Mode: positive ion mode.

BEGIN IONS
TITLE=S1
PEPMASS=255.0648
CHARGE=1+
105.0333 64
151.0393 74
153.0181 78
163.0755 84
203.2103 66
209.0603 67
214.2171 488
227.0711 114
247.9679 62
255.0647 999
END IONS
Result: The ion is C15H11O4+. RT = 8.3 min

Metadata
Organisms in the study include: Aspergillaceae sp., Meruliaceae sp.
Acquired on: Q Exactive Plus
Material: unwetted wood shavings
Extract: 50/50 methanol/water
Project: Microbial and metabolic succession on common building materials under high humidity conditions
